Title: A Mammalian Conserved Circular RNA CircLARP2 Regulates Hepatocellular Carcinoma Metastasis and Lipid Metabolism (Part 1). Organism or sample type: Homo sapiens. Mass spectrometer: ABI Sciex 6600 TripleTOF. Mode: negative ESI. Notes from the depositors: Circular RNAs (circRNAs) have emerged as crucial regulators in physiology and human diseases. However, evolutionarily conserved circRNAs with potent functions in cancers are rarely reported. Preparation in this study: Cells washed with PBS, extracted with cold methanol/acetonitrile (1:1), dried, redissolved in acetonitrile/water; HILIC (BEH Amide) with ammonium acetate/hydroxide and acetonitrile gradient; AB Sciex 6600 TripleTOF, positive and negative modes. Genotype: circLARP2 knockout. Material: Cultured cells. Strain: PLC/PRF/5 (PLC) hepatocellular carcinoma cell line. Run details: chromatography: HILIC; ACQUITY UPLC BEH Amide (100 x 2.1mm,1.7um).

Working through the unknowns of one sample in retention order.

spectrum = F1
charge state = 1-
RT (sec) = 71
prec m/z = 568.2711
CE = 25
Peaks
568.265 23% "C28H43NO9P- precursor"
556.510 20%
481.233 34%
343.229 23% "C22H31O3-"
215.078 38%
174.956 17%
152.995 100% "C3H6O5P-"
136.127 20%
//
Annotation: Likely the lipid LPS 22:6 (C28H44NO9P, [M-H]-). This scan alone may not settle the call. (p = 0.77)

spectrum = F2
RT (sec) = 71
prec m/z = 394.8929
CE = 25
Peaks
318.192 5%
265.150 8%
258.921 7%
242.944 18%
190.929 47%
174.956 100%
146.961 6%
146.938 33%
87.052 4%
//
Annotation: Reads as inorganic or metal-containing ion. (p = 0.80)

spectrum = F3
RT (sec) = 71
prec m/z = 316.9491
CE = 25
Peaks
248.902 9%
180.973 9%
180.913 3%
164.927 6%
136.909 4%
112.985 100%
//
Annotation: Reads as inorganic or metal-containing ion. (p = 0.80)

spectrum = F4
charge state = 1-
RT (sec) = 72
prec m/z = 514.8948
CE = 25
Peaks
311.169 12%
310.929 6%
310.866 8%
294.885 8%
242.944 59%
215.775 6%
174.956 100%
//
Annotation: Reads as inorganic or metal-containing ion. (p = 0.80)

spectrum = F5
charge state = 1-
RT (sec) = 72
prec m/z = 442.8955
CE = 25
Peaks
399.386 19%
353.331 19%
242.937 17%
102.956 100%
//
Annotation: Reads as inorganic or metal-containing ion. (p = 0.65)

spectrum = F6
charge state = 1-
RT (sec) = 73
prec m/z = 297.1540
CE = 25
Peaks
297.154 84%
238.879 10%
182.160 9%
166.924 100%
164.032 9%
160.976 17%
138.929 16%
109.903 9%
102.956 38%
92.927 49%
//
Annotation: Reads as inorganic or metal-containing ion. (p = 0.80) The spectrum may be mixed.

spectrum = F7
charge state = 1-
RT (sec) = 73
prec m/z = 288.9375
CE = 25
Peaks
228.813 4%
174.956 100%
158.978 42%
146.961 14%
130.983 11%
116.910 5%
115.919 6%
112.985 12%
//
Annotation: Reads as inorganic or metal-containing ion. (p = 0.80)

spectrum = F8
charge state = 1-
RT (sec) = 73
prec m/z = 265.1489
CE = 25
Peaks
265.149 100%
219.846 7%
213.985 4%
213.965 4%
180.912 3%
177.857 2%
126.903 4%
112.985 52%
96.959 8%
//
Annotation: Tentative composition C12H25O4S-.

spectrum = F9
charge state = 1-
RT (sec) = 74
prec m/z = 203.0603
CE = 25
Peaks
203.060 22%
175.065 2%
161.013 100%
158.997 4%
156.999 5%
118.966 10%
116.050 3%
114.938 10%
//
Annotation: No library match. Candidate ion formulas, none certain: C7H12N2O3P-, score 0.08. Mass differences fit C3H6 to 161.013.

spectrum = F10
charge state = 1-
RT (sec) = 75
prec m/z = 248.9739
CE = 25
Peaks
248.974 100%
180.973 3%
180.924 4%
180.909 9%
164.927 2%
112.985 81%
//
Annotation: Reads as inorganic or metal-containing ion. This scan alone may not settle the call. (p = 0.78) The spectrum may be mixed.

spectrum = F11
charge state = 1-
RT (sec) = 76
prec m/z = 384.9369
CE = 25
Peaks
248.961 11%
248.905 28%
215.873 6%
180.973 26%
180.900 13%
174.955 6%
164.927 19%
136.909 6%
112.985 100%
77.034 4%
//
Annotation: Reads as inorganic or metal-containing ion. (p = 0.80)

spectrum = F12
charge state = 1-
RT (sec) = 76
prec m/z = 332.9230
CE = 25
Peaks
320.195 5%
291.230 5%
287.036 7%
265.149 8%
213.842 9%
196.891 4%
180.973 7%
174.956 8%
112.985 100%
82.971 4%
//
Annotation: Reads as inorganic or metal-containing ion. This scan alone may not settle the call. (p = 0.78)

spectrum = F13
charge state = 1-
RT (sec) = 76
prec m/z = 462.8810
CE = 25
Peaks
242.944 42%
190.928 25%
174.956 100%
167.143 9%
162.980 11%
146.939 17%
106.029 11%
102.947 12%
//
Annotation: Reads as inorganic or metal-containing ion. (p = 0.80)

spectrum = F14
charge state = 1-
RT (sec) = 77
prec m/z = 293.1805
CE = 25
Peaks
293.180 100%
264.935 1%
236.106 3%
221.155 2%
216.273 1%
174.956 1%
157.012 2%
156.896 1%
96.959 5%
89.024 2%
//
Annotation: Ion C14H29O4S-, likely [M-H]- of C14H30O4S; structure open.

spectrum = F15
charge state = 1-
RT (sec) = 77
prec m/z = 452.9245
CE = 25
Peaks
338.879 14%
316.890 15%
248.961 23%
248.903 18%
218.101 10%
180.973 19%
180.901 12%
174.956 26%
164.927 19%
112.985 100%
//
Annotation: Reads as inorganic or metal-containing ion. (p = 0.80)

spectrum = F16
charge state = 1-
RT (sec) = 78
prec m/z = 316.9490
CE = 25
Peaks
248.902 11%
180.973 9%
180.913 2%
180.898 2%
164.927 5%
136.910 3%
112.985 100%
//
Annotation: Reads as inorganic or metal-containing ion. (p = 0.80)

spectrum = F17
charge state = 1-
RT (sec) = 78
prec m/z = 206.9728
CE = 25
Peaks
206.973 55% "C4F5O4- precursor"
162.983 100% "C3F5O2- (CO2 lost)"
118.992 15% "C2F5- (C2O4 lost)"
//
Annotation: Tentative composition C4F5O4-. (p = 0.50).
Possible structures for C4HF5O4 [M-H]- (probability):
- 2,2,3,3-tetrafluoro-4-fluorooxy-4-oxobutanoic acid, O=C(O)C(F)(F)C(F)(F)C(=O)OF 0.06
- O=C(O)OC(=O)C(F)(F)C(F)(F)F (in silico) 0.05
- something else 0.89

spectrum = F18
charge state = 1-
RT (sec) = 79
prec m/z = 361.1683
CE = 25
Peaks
293.180 100% "C14H29O4S- (CHNaO2 lost)"
166.924 12%
164.928 8%
157.012 17%
156.896 11%
//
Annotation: Tentative composition C15H30NaO6S-. Another ion of the same compound would help confirm this. (p = 0.66)

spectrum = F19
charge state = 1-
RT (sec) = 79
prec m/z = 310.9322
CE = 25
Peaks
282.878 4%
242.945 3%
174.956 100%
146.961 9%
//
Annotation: Reads as inorganic or metal-containing ion. (p = 0.80)

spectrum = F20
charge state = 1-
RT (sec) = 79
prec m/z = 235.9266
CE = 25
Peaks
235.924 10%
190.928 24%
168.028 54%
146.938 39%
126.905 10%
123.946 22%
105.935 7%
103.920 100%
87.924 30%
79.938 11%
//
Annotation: Reads as inorganic or metal-containing ion. (p = 0.80)

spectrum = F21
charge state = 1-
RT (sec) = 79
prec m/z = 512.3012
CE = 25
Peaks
452.279 37% "C21H43NO7P- (C2H4O2 lost)"
308.911 5%
227.202 100% "C14H27O2-"
199.134 7% "C11H19O3-"
//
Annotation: Likely the lipid LPC 14:0 (C22H46NO7P, [M+HCOO]-). (p = 0.89)

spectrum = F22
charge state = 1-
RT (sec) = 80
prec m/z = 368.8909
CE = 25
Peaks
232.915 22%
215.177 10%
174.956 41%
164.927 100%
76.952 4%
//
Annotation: Reads as inorganic or metal-containing ion. (p = 0.80)

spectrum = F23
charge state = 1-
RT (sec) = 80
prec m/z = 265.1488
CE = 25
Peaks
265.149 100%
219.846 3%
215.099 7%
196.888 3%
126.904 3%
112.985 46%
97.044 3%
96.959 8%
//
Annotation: Tentative composition C12H25O4S-.

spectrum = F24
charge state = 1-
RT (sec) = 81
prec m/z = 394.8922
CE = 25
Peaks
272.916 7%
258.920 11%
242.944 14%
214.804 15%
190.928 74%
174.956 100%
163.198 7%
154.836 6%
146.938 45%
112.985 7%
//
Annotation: Reads as inorganic or metal-containing ion. (p = 0.80)

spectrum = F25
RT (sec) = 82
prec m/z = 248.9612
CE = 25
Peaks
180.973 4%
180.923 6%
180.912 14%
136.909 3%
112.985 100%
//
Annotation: Tentative composition C10H2O6P-. Possibly formed in the source. Some main peaks are unassigned, so the spectrum may be mixed.

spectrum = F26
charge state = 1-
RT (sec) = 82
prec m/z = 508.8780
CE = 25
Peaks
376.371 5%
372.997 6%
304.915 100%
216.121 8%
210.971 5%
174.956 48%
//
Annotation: Reads as inorganic or metal-containing ion. (p = 0.80)

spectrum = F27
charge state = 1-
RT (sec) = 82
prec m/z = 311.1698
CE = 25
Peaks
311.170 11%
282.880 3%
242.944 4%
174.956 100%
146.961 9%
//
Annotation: Tentative composition C17H27O3S-. This spectrum alone may not be enough to confirm it. Some main peaks are unassigned, so the spectrum may be mixed. The spectrum may be mixed.

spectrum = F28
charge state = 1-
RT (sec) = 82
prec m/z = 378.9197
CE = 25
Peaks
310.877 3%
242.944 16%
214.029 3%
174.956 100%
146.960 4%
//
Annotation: Reads as inorganic or metal-containing ion. (p = 0.80)

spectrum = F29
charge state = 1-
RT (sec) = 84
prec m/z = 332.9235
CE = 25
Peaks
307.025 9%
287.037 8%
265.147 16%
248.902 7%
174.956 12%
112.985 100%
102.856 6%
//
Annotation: Reads as inorganic or metal-containing ion. (p = 0.80)

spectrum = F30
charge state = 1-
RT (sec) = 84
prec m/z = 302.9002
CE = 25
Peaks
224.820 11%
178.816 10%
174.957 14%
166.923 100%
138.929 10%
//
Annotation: Likely copper adduct ion: CuC4H4N2O8S-. (p = 0.57)

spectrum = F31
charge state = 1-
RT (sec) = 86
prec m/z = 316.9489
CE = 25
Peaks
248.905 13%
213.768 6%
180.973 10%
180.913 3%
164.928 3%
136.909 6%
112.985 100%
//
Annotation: Reads as inorganic or metal-containing ion. (p = 0.80)

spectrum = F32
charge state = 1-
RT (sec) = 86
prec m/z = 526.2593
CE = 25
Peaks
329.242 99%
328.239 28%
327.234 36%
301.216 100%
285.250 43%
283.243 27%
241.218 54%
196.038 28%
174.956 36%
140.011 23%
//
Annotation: Tentative composition C26H41NO8P-. This scan alone may not settle the call.

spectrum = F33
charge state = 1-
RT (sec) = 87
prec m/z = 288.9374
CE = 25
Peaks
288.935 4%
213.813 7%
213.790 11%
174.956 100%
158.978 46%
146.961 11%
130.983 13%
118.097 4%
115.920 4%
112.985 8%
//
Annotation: Reads as inorganic or metal-containing ion. (p = 0.80)

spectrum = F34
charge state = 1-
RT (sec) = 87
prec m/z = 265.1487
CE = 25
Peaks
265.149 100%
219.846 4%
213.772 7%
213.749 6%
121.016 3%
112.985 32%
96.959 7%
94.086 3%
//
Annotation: Tentative composition C12H25O4S-.
